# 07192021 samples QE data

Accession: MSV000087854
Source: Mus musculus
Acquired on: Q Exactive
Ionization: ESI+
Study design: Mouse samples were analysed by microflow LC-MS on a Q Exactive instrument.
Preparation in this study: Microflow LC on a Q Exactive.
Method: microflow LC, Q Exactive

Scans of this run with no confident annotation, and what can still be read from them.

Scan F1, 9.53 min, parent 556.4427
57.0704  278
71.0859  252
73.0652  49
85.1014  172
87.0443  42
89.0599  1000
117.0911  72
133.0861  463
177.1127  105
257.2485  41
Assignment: Likely Octaethylene glycol monododecyl ether, CCCCCCCCCCCCOCCOCCOCCOCCOCCOCCOCCOCCO or a close isomer (C28H58O9, [M+NH4]+). Class: Organooxygen compounds. (p = 0.74).
Fragment ions: m/z 57.0704 C4H9+; m/z 71.0859 C5H11+; m/z 73.0652 C4H9O+; m/z 85.1014 C6H13+; m/z 87.0443 C4H7O2+; m/z 89.0599 C4H9O2+; m/z 117.0911 C6H13O2+; m/z 133.0861 C6H13O3+; m/z 177.1127 C8H17O4+; m/z 257.2485 C16H33O2+
Ranked candidates for C28H58O9 [M+NH4]+: Octaethylene glycol monododecyl ether, CCCCCCCCCCCCOCCOCCOCCOCCOCCOCCOCCOCCO: 0.74; other: 0.26

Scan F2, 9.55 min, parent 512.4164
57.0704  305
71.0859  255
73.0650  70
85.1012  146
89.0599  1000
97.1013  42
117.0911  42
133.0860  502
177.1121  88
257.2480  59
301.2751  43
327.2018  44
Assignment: Tentatively Dodecylheptaglycol, CCCCCCCCCCCCOCCOCCOCCOCCOCCOCCOCCO or a related isomer (C26H54O8, [M+NH4]+). Class: Organooxygen compounds. (p = 0.54).
Fragment ions: m/z 57.0704 C4H9+; m/z 71.0859 C5H11+; m/z 73.0650 C4H9O+; m/z 85.1012 C6H13+; m/z 89.0599 C4H9O2+; m/z 97.1013 C7H13+; m/z 117.0911 C6H13O2+; m/z 133.0860 C6H13O3+; m/z 177.1121 C8H17O4+; m/z 257.2480 C16H33O2+; m/z 327.2018 C14H31O8+ (loss of C12H27N)
Ranked candidates for C26H54O8 [M+NH4]+: Dodecylheptaglycol, CCCCCCCCCCCCOCCOCCOCCOCCOCCOCCOCCO: 0.54; other: 0.46

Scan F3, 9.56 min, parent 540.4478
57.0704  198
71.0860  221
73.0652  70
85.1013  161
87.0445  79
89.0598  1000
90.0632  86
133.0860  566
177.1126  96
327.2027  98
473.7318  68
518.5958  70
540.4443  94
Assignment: Tentatively CCCCCCCCCCCCCCOCCOCCOCCOCCOCCOCCOCCO or a related isomer (C28H58O8, [M+NH4]+). (p = 0.52).
Fragment ions: m/z 57.0704 C4H9+; m/z 71.0860 C5H11+; m/z 73.0652 C4H9O+; m/z 85.1013 C6H13+; m/z 87.0445 C4H7O2+; m/z 327.2027 C14H31O8+; m/z 540.4443 precursor
Ranked candidates for C28H58O8 [M+NH4]+: CCCCCCCCCCCCCCOCCOCCOCCOCCOCCOCCOCCO: 0.36; other: 0.64

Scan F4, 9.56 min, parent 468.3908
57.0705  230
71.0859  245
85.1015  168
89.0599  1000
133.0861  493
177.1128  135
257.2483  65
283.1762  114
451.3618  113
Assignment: Tentatively Hexaethylene glycol monododecyl ether, CCCCCCCCCCCCOCCOCCOCCOCCOCCOCCO or a related isomer (C24H50O7, [M+NH4]+). (p = 0.57).
Fragment ions: m/z 57.0705 C4H9+; m/z 71.0859 C5H11+; m/z 85.1015 C6H13+; m/z 257.2483 C16H33O2+; m/z 283.1762 C12H27O7+ (loss of C12H27N)
Ranked candidates for C24H50O7 [M+NH4]+: Hexaethylene glycol monododecyl ether, CCCCCCCCCCCCOCCOCCOCCOCCOCCOCCO: 0.57; other: 0.43

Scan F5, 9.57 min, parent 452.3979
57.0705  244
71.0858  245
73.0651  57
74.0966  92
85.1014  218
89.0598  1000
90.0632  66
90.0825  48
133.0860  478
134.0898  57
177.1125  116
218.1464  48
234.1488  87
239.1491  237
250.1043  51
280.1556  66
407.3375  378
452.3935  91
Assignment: Unassigned.

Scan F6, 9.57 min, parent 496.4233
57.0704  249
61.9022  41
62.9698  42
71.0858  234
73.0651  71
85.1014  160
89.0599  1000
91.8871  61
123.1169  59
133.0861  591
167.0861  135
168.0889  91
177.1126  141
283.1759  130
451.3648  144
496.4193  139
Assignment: Tentatively 3,6,9,12,15,18-Hexaoxadotriacontan-1-ol, CCCCCCCCCCCCCCOCCOCCOCCOCCOCCOCCO or a related isomer (C26H54O7, [M+NH4]+). Class: Organooxygen compounds. (p = 0.52).
Fragment ions: m/z 57.0704 C4H9+; m/z 71.0858 C5H11+; m/z 73.0651 C4H9O+; m/z 85.1014 C6H13+; m/z 123.1169 C9H15+; m/z 283.1759 C12H27O7+; m/z 451.3648 C24H51O7+ (loss of C2H7N); m/z 496.4193 precursor
Ranked candidates for C26H54O7 [M+NH4]+: 3,6,9,12,15,18-Hexaoxadotriacontan-1-ol, CCCCCCCCCCCCCCOCCOCCOCCOCCOCCOCCO: 0.49; other: 0.51

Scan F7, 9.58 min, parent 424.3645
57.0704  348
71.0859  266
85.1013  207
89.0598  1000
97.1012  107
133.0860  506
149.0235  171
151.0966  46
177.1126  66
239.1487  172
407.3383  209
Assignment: Tentatively Laureth-5, CCCCCCCCCCCCOCCOCCOCCOCCOCCO or a related isomer (C22H46O6, [M+NH4]+). Class: Organooxygen compounds. (p = 0.69).
Fragment ions: m/z 57.0704 C4H9+; m/z 71.0859 C5H11+; m/z 85.1013 C6H13+; m/z 97.1012 C7H13+; m/z 151.0966 C6H15O4+; m/z 239.1487 C10H23O6+ (loss of C12H27N); m/z 407.3383 C22H47O6+ (loss of NH3)
Ranked candidates for C22H46O6 [M+NH4]+: Laureth-5, CCCCCCCCCCCCOCCOCCOCCOCCOCCO: 0.69; CCCCCC(C)CCCCCOCCOCCOCCOCCOCCO: 0.07; CCCCCCCCC(C)CCOCCOCCOCCOCCOCCO: 0.06; CCCCCCC(C)CCCCOCCOCCOCCOCCOCCO: 0.03; other: 0.15

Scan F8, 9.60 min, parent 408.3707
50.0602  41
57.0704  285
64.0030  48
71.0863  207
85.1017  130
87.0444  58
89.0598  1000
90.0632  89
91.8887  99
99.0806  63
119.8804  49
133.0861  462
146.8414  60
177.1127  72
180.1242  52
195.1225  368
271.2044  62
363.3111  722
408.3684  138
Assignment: Tentatively 2-[2-[2-(2-tetradecoxyethoxy)ethoxy]ethoxy]ethanol, CCCCCCCCCCCCCCOCCOCCOCCOCCO or a related isomer (C22H46O5, [M+NH4]+). Class: Organooxygen compounds. (p = 0.69).
Fragment ions: m/z 57.0704 C4H9+; m/z 71.0863 C5H11+; m/z 85.1017 C6H13+; m/z 87.0444 C4H7O2+; m/z 99.0806 C6H11O+; m/z 180.1242 C7H18NO4+; m/z 195.1225 C8H19O5+; m/z 363.3111 C20H43O5+ (loss of C2H7N); m/z 408.3684 precursor
Ranked candidates for C22H46O5 [M+NH4]+: 2-[2-[2-(2-tetradecoxyethoxy)ethoxy]ethoxy]ethanol, CCCCCCCCCCCCCCOCCOCCOCCOCCO: 0.69; other: 0.31

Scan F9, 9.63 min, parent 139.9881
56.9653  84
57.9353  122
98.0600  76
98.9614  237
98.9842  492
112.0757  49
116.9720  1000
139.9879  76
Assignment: Likely inorganic or metal-containing ion. (p = 0.80)

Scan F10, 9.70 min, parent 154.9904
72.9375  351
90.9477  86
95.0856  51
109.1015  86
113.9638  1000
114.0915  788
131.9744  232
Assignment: Likely iron adduct ion: FeC4H7N2O+. (p = 0.96)

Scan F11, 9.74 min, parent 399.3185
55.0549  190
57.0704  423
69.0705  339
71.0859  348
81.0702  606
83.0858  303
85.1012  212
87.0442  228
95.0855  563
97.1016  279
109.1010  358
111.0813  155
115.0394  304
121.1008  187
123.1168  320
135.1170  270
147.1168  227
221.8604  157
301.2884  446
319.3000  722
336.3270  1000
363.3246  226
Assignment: Unknown.

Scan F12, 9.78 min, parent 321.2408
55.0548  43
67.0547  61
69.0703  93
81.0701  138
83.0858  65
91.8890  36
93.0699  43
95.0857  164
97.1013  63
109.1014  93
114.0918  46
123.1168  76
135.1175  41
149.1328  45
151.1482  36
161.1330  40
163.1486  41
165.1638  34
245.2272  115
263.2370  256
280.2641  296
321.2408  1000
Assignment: C18H34NaO3+; most likely C18H34O3 as [M+Na]+. No structure assigned. Class: Fatty Acyls. Another ion of the same compound would help confirm this. (p = 0.74).
Fragment ions: m/z 55.0548 C4H7+; m/z 67.0547 C5H7+; m/z 69.0703 C5H9+; m/z 81.0701 C6H9+; m/z 83.0858 C6H11+; m/z 93.0699 C7H9+; m/z 95.0857 C7H11+; m/z 97.1013 C7H13+; m/z 109.1014 C8H13+; m/z 123.1168 C9H15+ (loss of C9H19NaO3); m/z 135.1175 C10H15+ (loss of C8H19NaO3); m/z 149.1328 C11H17+ (loss of C7H17NaO3); m/z 151.1482 C11H19+ (loss of C7H15NaO3); m/z 161.1330 C12H17+ (loss of C6H17NaO3); m/z 163.1486 C12H19+ (loss of C6H15NaO3); m/z 165.1638 C12H21+ (loss of C6H13NaO3); m/z 245.2272 C18H29+ (loss of H5NaO3); m/z 263.2370 C18H31O+ (loss of H3NaO2); m/z 321.2408 precursor

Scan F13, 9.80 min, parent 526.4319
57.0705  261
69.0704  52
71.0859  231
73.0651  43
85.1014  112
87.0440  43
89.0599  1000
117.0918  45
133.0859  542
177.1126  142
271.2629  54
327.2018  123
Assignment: Tentatively CCCCCCCCCCCCCOCCOCCOCCOCCOCCOCCOCCO or a related isomer (C27H56O8, [M+NH4]+). (p = 0.70).
Fragment ions: m/z 57.0705 C4H9+; m/z 69.0704 C5H9+; m/z 71.0859 C5H11+; m/z 73.0651 C4H9O+; m/z 85.1014 C6H13+; m/z 87.0440 C4H7O2+; m/z 117.0918 C6H13O2+; m/z 271.2629 C17H35O2+; m/z 327.2018 C14H31O8+ (loss of C13H29N)
Ranked candidates for C27H56O8 [M+NH4]+: CCCCCCCCCCCCCOCCOCCOCCOCCOCCOCCOCCO: 0.70; CC(C)CCCCCCCCCCOCCOCCOCCOCCOCCOCCOCCO: 0.04; other: 0.26

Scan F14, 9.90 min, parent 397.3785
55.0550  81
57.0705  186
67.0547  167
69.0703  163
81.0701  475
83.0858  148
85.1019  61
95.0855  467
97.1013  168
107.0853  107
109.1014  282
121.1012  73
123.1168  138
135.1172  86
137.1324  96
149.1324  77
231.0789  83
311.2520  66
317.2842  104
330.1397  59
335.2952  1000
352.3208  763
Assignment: Precursor loses C2H7N to 352.3208. Tentative formulas, best first: C24H49N2O2+ (score 0.19, explains 76%).

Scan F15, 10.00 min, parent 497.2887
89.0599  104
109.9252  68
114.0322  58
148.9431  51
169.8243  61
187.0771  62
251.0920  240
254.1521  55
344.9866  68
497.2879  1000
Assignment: C28H42NaO6+; most likely C28H42O6 as [M+Na]+. No structure assigned. Another ion of the same compound would help confirm this. (p = 0.80).
Fragment ions: m/z 251.0920 C13H15O5+; m/z 254.1521 C14H22O4+•; m/z 497.2879 precursor

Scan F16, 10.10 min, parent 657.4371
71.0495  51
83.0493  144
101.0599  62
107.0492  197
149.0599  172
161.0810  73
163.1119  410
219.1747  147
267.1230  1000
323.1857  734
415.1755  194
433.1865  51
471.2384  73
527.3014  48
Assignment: [M+H]+ of C39H60O8; best candidate, uncertain: CC(C)(C)c1cc(CCC(=O)OCC(CO)(CO)COC(=O)CCc2cc(C(C)(C)C)c(O)c(C(C)(C)C)c2)cc(C(C)(C)C)c1O. Class: Benzene and substituted derivatives. (p = 0.62).
Fragment ions: m/z 71.0495 C4H7O+; m/z 83.0493 C5H7O+; m/z 101.0599 C5H9O2+; m/z 107.0492 C7H7O+; m/z 149.0599 C9H9O2+; m/z 161.0810 C7H13O4+; m/z 163.1119 C11H15O+; m/z 219.1747 C15H23O+; m/z 267.1230 C14H19O5+; m/z 323.1857 C18H27O5+; m/z 415.1755 C23H27O7+; m/z 433.1865 C23H29O8+; m/z 471.2384 C27H35O7+ (loss of C12H26O); m/z 527.3014 C31H43O7+ (loss of C8H18O)
Ranked candidates for C39H60O8 [M+H]+: CC(C)(C)c1cc(CCC(=O)OCC(CO)(CO)COC(=O)CCc2cc(C(C)(C)C)c(O)c(C(C)(C)C)c2)cc(C(C)(C)C)c1O: 0.62; CC(C)(C)c1cc(CCC(=O)OCC(C)(COC(=O)CCc2cc(C(C)(C)C)c(O)c(C(C)(C)C)c2)C(O)O)cc(C(C)(C)C)c1O: 0.07; other: 0.31

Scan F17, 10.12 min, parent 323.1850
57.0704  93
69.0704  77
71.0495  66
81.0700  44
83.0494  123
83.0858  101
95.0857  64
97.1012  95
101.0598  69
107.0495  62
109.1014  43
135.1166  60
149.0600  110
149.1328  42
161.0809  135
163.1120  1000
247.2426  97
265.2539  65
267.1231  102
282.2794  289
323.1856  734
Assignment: Ion formula probably C18H27O5+. This spectrum alone may not be enough to confirm it. (p = 0.59).
Fragment ions: m/z 57.0704 C4H9+; m/z 69.0704 C5H9+; m/z 71.0495 C4H7O+; m/z 81.0700 C6H9+; m/z 83.0494 C5H7O+; m/z 83.0858 C6H11+; m/z 95.0857 C7H11+; m/z 97.1012 C7H13+; m/z 101.0598 C5H9O2+; m/z 107.0495 C7H7O+; m/z 109.1014 C8H13+; m/z 135.1166 C10H15+ (loss of C8H12O5); m/z 149.0600 C9H9O2+ (loss of C9H18O3); m/z 149.1328 C11H17+ (loss of C7H10O5); m/z 161.0809 C7H13O4+ (loss of C11H14O); m/z 163.1120 C11H15O+ (loss of C7H12O4); m/z 267.1231 C14H19O5+ (loss of C4H8); m/z 323.1856 precursor

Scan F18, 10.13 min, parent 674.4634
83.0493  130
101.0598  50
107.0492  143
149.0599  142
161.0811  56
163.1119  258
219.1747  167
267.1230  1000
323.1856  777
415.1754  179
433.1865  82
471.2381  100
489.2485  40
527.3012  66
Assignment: [M+NH4]+ of C39H60O8, probably CC(C)(C)c1cc(CCC(=O)OCC(CO)(CO)COC(=O)CCc2cc(C(C)(C)C)c(O)c(C(C)(C)C)c2)cc(C(C)(C)C)c1O. Class: Benzene and substituted derivatives. (p = 0.77).
Fragment ions: m/z 83.0493 C5H7O+; m/z 101.0598 C5H9O2+; m/z 107.0492 C7H7O+ hydroxybenzyl; m/z 149.0599 C9H9O2+; m/z 161.0811 C7H13O4+; m/z 163.1119 C11H15O+; m/z 219.1747 C15H23O+ (piece *Cc1cc(C(C)(C)C)c(O)c(C(C)(C)C)c1); m/z 267.1230 C14H19O5+; m/z 323.1856 C18H27O5+; m/z 433.1865 C23H29O8+; m/z 489.2485 C27H37O8+ (loss of C12H27N)
Ranked candidates for C39H60O8 [M+NH4]+: CC(C)(C)c1cc(CCC(=O)OCC(CO)(CO)COC(=O)CCc2cc(C(C)(C)C)c(O)c(C(C)(C)C)c2)cc(C(C)(C)C)c1O: 0.77; other: 0.23

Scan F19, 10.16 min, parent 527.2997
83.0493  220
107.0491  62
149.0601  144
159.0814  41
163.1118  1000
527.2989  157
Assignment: Not annotated.

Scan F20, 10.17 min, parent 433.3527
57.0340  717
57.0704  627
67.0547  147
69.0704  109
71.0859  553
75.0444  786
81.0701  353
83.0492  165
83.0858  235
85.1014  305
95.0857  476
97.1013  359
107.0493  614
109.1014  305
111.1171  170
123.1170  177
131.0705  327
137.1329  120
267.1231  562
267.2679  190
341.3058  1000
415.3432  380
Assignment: Tentatively 3-(2,3-Dihydroxypropoxy)-2-hydroxypropyl stearate, CCCCCCCCCCCCCCCCCC(=O)OCC(O)COCC(O)CO or a related isomer (C24H48O6, [M+H]+). Class: Glycerolipids. (p = 0.58).
Fragment ions: m/z 57.0340 C3H5O+; m/z 57.0704 C4H9+; m/z 67.0547 C5H7+; m/z 69.0704 C5H9+; m/z 71.0859 C5H11+; m/z 75.0444 C3H7O2+; m/z 81.0701 C6H9+; m/z 83.0492 C5H7O+; m/z 83.0858 C6H11+; m/z 85.1014 C6H13+; m/z 95.0857 C7H11+; m/z 97.1013 C7H13+; m/z 107.0493 C7H7O+; m/z 109.1014 C8H13+; m/z 111.1171 C8H15+; m/z 123.1170 C9H15+; m/z 131.0705 C6H11O3+; m/z 137.1329 C10H17+; m/z 267.2679 C18H35O+ (loss of C6H14O5); m/z 341.3058 C21H41O3+ (loss of C3H8O3); m/z 415.3432 C24H47O5+ (loss of H2O)
Ranked candidates for C24H48O6 [M+H]+: 3-(2,3-Dihydroxypropoxy)-2-hydroxypropyl stearate, CCCCCCCCCCCCCCCCCC(=O)OCC(O)COCC(O)CO: 0.58; [2-(2,3-dihydroxypropoxy)-3-hydroxypropyl] octadecanoate, CCCCCCCCCCCCCCCCCC(=O)OCC(CO)OCC(O)CO: 0.07; CCCCCCCCCCCCCCCCCC(=O)OC(CO)COCC(O)CO: 0.06; CC(C)CCCCCCCCCCCCCCC(=O)OCC(O)COCC(O)CO: 0.03; other: 0.26

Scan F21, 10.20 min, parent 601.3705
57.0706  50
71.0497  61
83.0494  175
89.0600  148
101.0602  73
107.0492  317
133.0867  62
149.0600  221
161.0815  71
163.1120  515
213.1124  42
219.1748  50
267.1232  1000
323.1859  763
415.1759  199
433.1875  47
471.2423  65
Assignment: No confident match or formula.

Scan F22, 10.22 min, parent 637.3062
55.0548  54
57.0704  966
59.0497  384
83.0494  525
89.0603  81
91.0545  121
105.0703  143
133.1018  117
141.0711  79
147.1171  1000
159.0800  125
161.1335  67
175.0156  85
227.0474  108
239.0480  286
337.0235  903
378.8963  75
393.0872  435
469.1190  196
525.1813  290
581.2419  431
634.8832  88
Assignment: Ion formula probably C33H51O8P2+. (p = 0.66).
Fragment ions: m/z 55.0548 C4H7+; m/z 57.0704 C4H9+; m/z 59.0497 C3H7O+; m/z 83.0494 C5H7O+; m/z 91.0545 C7H7+; m/z 105.0703 C8H9+; m/z 133.1018 C10H13+; m/z 147.1171 C11H15+; m/z 159.0800 C11H11O+; m/z 161.1335 C12H17+; m/z 175.0156 C6H8O4P+; m/z 227.0474 C10H12O4P+; m/z 239.0480 C11H12O4P+; m/z 337.0235 C11H15O8P2+; m/z 393.0872 C15H23O8P2+; m/z 469.1190 C21H27O8P2+ (loss of C12H24); m/z 525.1813 C25H35O8P2+ (loss of C8H16); m/z 581.2419 C29H43O8P2+ (loss of C4H8)
Ranked candidates for C33H50O8P2 [M+H]+: CC(C)(C)c1ccc(OP2(=O)OCC3(CO2)COP(=O)(Oc2ccc(C(C)(C)C)cc2C(C)(C)C)OC3)c(C(C)(C)C)c1: 0.49; other: 0.51
